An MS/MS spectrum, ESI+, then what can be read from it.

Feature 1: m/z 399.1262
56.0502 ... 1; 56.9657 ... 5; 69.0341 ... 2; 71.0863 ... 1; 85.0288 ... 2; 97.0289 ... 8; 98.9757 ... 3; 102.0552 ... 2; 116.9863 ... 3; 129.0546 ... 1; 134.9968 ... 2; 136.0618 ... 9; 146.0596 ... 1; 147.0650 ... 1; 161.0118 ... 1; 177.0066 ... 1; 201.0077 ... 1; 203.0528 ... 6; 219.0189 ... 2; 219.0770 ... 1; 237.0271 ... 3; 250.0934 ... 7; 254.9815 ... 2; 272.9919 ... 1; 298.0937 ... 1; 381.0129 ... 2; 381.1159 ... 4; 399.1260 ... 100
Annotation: Precursor loses H2O to 381.1159. Fragments with one fitting formula: 147.0650 C6H11O4+, 136.0618 C5H6N5+, 129.0546 C6H9O3+, 102.0552 C4H8NO2+, 97.0289 C5H5O2+, 85.0288 C4H5O2+. Often a marker: 136.0618 (protonated adenine); isomers are possible. Ranked ion formulas (unconfirmed): C14H19N6O8+ (score 0.13, explains 54%). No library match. Energy setting: 27.5.

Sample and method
Organism listed for the study: Morella rubra
Acquired on: Q Exactive
Title: Reference metabolome of Morella rubra, several tissues, redundant spectra removed
